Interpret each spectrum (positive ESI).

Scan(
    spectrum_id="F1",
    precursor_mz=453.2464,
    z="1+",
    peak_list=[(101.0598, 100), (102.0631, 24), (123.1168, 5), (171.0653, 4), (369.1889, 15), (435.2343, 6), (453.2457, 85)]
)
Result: By mass alone: 101.0598 C5H9O2+. No formula scored well. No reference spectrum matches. RT 9.9 min.

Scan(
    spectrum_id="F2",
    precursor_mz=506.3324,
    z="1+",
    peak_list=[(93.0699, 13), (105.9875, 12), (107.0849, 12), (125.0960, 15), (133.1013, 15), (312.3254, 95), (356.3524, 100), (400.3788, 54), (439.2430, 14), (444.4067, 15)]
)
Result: By mass alone: 133.1013 C10H13+, 125.0960 C8H13O+, 107.0849 C8H11+, 93.0699 C7H9+. No formula scored well. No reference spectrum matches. RT 10.1 min.

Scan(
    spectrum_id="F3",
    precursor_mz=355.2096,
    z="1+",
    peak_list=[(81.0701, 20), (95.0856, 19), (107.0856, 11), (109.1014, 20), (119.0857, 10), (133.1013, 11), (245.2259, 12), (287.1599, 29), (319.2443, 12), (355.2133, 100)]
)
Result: By mass alone: 133.1013 C10H13+, 119.0857 C9H11+, 109.1014 C8H13+, 107.0856 C8H11+, 95.0856 C7H11+, 81.0701 C6H9+. No formula scored well. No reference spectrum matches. RT 10.1 min.

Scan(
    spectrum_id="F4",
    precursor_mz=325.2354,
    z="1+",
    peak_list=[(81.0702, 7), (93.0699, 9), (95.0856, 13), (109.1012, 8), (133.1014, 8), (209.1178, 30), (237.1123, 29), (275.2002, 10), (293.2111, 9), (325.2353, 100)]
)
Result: By mass alone: 109.1012 C8H13+, 95.0856 C7H11+, 93.0699 C7H9+, 81.0702 C6H9+. No formula scored well. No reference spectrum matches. RT 10.1 min.

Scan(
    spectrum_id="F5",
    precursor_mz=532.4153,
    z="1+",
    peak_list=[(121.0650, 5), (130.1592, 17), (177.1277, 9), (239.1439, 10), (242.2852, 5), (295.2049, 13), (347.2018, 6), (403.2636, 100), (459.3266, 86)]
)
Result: By mass alone: 130.1592 C8H20N+, 121.0650 C8H9O+. No formula scored well. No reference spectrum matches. RT 10.1 min.

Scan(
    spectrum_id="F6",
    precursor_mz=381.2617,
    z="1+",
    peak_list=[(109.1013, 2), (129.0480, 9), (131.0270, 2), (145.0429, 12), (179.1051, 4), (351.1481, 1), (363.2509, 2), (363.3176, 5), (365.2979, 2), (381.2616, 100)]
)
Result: By mass alone: 109.1013 C8H13+. No formula scored well. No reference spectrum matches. RT 10.2 min.

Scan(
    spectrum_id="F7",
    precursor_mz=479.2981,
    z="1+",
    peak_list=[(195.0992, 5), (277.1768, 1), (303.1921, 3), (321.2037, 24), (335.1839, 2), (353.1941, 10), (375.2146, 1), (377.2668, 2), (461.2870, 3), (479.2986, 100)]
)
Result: No formula scored well. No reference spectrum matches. RT 10.2 min.

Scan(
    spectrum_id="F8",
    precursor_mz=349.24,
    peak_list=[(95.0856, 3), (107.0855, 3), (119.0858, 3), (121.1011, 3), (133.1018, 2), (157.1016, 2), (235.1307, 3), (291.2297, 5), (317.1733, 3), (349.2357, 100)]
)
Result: By mass alone: 157.1016 C12H13+, 133.1018 C10H13+, 121.1011 C9H13+, 119.0858 C9H11+, 107.0855 C8H11+, 95.0856 C7H11+. No formula scored well. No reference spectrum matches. RT 10.4 min.

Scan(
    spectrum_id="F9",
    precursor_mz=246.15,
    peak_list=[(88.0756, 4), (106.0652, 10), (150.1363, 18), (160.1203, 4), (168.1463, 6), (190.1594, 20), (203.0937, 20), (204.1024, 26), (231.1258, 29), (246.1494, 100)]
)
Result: By mass alone: 106.0652 C7H8N+, 88.0756 C4H10NO+. No formula scored well. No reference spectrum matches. RT 10.4 min.

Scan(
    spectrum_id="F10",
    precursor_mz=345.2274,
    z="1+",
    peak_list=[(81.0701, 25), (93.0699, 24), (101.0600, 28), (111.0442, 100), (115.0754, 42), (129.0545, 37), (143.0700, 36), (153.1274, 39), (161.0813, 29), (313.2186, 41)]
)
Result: By mass alone: 153.1274 C10H17O+, 129.0545 C6H9O3+, 115.0754 C6H11O2+, 111.0442 C6H7O2+, 101.0600 C5H9O2+, 93.0699 C7H9+, 81.0701 C6H9+. No formula scored well. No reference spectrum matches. RT 10.5 min.

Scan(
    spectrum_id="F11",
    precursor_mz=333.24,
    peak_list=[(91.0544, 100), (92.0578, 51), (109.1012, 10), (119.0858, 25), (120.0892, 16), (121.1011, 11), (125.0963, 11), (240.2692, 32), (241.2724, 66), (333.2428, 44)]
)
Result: By mass alone: 125.0963 C8H13O+, 121.1011 C9H13+, 119.0858 C9H11+, 109.1012 C8H13+, 91.0544 C7H7+. No formula scored well. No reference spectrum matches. RT 10.5 min.

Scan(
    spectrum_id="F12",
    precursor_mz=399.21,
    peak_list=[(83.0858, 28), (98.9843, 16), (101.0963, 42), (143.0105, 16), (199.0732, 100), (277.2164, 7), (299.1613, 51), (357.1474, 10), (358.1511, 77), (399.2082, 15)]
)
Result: By mass alone: 101.0963 C6H13O+, 83.0858 C6H11+. No formula scored well. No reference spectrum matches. RT 10.5 min.

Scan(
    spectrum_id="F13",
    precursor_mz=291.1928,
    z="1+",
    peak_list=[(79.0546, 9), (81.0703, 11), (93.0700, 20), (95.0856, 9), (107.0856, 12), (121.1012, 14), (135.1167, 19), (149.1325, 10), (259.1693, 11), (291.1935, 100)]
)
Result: By mass alone: 149.1325 C11H17+, 135.1167 C10H15+, 121.1012 C9H13+, 107.0856 C8H11+, 95.0856 C7H11+, 93.0700 C7H9+, 81.0703 C6H9+, 79.0546 C6H7+. No formula scored well. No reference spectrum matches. RT 10.7 min.

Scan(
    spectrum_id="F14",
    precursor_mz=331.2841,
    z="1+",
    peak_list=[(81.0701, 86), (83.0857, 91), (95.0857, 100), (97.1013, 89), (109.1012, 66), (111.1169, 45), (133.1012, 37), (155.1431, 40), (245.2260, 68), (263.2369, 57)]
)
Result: By mass alone: 155.1431 C10H19O+, 111.1169 C8H15+, 109.1012 C8H13+, 97.1013 C7H13+, 95.0857 C7H11+, 83.0857 C6H11+, 81.0701 C6H9+. No formula scored well. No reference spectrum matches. RT 10.7 min.

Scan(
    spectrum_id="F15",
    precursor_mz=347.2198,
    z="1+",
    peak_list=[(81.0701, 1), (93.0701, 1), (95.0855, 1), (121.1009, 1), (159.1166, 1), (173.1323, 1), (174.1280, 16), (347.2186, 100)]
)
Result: By mass alone: 174.1280 C12H16N+, 159.1166 C12H15+, 95.0855 C7H11+. No formula scored well. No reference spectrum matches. RT 10.8 min.

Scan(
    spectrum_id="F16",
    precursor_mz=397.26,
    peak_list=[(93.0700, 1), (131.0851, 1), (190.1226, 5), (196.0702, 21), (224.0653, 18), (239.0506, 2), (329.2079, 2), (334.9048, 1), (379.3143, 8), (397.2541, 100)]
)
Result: By mass alone: 131.0851 C10H11+, 93.0700 C7H9+. No formula scored well. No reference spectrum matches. RT 10.8 min.

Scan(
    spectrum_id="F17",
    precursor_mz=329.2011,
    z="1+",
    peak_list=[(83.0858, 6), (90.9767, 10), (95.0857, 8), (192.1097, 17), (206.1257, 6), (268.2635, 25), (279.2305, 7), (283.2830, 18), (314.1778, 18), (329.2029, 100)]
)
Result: By mass alone: 95.0857 C7H11+, 83.0858 C6H11+. No formula scored well. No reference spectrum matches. RT 10.8 min.

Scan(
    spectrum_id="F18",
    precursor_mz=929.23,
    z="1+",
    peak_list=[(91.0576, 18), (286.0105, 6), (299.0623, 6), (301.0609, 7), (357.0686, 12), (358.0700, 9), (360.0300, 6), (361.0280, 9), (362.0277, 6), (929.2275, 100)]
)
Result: No formula scored well. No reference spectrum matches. RT 10.9 min.

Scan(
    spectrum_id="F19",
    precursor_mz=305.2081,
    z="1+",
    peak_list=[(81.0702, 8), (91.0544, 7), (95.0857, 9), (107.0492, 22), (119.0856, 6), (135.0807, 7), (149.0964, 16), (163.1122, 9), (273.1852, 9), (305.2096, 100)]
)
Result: By mass alone: 95.0857 C7H11+, 91.0544 C7H7+, 81.0702 C6H9+. No formula scored well. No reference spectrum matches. RT 10.9 min.

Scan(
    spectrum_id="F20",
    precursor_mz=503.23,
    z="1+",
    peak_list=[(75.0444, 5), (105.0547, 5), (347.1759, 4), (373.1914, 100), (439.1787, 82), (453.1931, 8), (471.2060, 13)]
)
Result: By mass alone: 105.0547 C4H9O3+, 75.0444 C3H7O2+. No formula scored well. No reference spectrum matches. RT 11.0 min.

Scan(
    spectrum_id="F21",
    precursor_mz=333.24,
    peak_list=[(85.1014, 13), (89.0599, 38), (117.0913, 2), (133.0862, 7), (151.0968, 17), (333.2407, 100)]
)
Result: By mass alone: 151.0968 C6H15O4+, 133.0862 C6H13O3+, 117.0913 C6H13O2+, 89.0599 C4H9O2+, 85.1014 C6H13+. No formula scored well. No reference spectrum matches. RT 11.1 min.

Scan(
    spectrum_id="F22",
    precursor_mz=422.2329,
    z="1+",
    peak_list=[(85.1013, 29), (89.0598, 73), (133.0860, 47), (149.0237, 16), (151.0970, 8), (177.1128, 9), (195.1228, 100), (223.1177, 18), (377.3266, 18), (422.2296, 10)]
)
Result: By mass alone: 133.0860 C6H13O3+, 89.0598 C4H9O2+, 85.1013 C6H13+. No formula scored well. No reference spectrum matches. RT 11.2 min.

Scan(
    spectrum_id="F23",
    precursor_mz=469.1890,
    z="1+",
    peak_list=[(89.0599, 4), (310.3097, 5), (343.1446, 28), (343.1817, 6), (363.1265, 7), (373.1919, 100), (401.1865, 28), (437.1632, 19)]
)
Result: No formula scored well. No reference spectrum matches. RT 11.2 min.

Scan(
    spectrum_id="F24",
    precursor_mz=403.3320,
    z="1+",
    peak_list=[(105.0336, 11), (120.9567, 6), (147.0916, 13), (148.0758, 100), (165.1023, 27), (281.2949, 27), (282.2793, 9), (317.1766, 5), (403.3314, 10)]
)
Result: By mass alone: 165.1023 C9H13N2O+, 147.0916 C9H11N2+. No formula scored well. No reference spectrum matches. RT 11.4 min.

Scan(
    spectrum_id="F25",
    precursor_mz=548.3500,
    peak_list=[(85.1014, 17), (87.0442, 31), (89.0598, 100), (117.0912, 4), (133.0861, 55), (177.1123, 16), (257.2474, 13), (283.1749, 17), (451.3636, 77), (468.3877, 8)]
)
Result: By mass alone: 133.0861 C6H13O3+, 89.0598 C4H9O2+, 87.0442 C4H7O2+, 85.1014 C6H13+. No formula scored well. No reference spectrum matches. RT 11.4 min.

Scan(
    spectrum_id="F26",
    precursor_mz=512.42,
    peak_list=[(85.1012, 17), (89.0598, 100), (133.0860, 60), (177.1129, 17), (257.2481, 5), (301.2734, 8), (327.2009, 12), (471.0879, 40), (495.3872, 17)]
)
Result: By mass alone: 133.0860 C6H13O3+, 89.0598 C4H9O2+, 85.1012 C6H13+. No formula scored well. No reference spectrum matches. RT 11.4 min.

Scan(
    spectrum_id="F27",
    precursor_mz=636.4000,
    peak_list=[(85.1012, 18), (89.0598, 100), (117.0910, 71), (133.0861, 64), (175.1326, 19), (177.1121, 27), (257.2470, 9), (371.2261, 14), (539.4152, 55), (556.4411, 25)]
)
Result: By mass alone: 133.0861 C6H13O3+, 117.0910 C6H13O2+, 89.0598 C4H9O2+, 85.1012 C6H13+. No formula scored well. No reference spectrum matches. RT 11.5 min.

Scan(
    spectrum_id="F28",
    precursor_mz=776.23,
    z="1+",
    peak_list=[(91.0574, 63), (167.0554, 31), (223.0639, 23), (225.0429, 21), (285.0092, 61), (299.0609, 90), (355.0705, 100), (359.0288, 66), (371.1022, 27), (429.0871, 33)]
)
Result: Likely siloxane background ion. Estimated probability 0.95. RT 11.7 min.

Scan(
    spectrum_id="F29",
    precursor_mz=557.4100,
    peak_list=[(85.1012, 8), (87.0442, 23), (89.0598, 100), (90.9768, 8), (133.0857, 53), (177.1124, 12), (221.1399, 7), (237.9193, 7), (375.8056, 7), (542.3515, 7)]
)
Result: By mass alone: 89.0598 C4H9O2+, 87.0442 C4H7O2+, 85.1012 C6H13+. No formula scored well. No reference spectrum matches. RT 11.7 min.

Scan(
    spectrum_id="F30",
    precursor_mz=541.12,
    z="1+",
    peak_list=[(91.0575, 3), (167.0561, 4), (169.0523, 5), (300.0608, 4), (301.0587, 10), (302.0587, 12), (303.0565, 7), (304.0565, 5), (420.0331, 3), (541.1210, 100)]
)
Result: No formula scored well. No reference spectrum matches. RT 11.9 min.

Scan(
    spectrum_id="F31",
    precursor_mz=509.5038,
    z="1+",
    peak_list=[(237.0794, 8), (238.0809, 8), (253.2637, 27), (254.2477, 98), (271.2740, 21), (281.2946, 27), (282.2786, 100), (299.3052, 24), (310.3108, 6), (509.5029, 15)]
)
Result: No formula scored well. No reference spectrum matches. RT 12.1 min.

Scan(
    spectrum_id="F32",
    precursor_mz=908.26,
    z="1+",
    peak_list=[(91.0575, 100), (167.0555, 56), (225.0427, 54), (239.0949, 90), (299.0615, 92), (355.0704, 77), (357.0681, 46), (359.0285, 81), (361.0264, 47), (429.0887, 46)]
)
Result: Likely siloxane background ion. Estimated probability 0.95. RT 12.5 min.

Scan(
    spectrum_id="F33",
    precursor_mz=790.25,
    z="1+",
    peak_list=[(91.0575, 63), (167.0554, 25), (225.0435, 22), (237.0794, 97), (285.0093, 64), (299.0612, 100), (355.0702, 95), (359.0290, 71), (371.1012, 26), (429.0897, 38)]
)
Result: Likely siloxane background ion. Estimated probability 0.95. RT 12.6 min.

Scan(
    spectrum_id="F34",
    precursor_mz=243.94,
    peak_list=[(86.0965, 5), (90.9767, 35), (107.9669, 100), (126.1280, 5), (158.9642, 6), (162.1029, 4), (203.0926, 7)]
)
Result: Likely inorganic or metal-containing ion. Estimated probability 0.80. RT 13.1 min.

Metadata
Source given for the study: environmental samples
Acquired on: Q Exactive
This injection: material: coral reef seawater dissolved organic matter; extract: PPL solid phase extraction; setting: coral reef
Data set: Coral Reef DOM - HRAMP
